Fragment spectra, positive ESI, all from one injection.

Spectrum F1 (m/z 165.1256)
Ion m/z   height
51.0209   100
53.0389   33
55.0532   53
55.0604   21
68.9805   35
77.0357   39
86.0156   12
Fragments with one fitting formula: 55.0532 C4H7+. RT 139 s.

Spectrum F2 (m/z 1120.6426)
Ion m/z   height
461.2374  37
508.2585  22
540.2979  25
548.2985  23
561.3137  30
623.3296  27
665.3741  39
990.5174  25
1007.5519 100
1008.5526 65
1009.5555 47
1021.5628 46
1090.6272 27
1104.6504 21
Neutral losses: CH2O to 1090.6272. RT 150 s.

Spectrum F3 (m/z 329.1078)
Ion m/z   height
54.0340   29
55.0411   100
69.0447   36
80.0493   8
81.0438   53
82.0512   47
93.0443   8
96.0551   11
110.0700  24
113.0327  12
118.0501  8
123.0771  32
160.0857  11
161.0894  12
Candidate ion formulas, none certain: C12H17N4O7+ 0.24. Fragments with one fitting formula: 113.0327 C4H5N2O2+, 80.0493 C5H6N+, 69.0447 C3H5N2+, 54.0340 C3H4N+. RT 59 s.

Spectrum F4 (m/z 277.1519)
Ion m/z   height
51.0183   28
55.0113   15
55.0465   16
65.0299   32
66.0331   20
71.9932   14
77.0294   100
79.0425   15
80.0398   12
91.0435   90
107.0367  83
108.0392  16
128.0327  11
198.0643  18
The ion is C15H21N2O3+. This scan alone may not settle the call. Much of the strong signal is not assigned to this ion. RT 68 s.

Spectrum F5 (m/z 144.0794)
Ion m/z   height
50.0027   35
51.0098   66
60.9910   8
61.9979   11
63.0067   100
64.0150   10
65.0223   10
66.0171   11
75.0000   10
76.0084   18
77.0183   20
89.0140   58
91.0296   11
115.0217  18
The ion is C10H10N+. This scan alone may not settle the call. Much of the strong signal is not assigned to this ion. RT 92 s.

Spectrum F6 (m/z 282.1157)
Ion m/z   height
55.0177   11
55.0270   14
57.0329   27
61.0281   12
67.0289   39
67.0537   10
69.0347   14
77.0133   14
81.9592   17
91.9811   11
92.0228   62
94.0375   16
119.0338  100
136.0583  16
Tentative composition C11H16N5O4+. This scan alone may not settle the call. (p = 0.78). RT 36 s.
Peak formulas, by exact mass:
- 55.0177: C3H3O+
- 57.0329: C3H5O+
- 61.0281: C2H5O2+
- 67.0289: C3H3N2+
- 67.0537: C5H7+
- 69.0347: C4H5O+
- 77.0133: C4HN2+
- 92.0228: C4H2N3+

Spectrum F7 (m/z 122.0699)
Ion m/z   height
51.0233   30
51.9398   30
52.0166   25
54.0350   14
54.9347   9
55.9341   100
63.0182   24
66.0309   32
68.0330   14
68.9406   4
Tentative composition C6H8N3+. This ion alone may not settle the call. Much of the strong signal is not assigned to this ion. RT 26 s.

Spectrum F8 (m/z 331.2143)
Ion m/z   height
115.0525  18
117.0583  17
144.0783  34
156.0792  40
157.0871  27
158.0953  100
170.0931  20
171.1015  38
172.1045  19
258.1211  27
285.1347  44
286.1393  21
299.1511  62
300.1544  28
[M]+ of C23H27N2; best candidate, uncertain: CN1C(=CC2=[N+](C)c3ccccc3C2(C)C)C(C)(C)c2ccccc21. Much of the strong signal is not assigned to this ion. RT 153 s.

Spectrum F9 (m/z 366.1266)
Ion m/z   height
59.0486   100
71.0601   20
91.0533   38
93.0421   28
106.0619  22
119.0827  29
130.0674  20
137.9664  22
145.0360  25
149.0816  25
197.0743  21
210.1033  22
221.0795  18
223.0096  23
Tentatively n-feruloyl-3-methoxytyramine, COc1cc(C=CC(=O)NCCc2ccc(O)c(OC)c2)ccc1O or a related isomer (C19H21NO5, [M+Na]+). This ion alone may not settle the call. (p = 0.59). RT 94 s.
Peak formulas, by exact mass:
- 59.0486: C3H7O+
- 91.0533: C7H7+
- 106.0619: C5H9NNa+
- 149.0816: C6H13O4+

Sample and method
Species: Antarctic bacteria
Acquired on: Agilent QTOF
Sample metadata: medium: YES
Project: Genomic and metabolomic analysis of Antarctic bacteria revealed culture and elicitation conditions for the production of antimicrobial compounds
Keywords: Metabolome, Antarctic, Bacteria
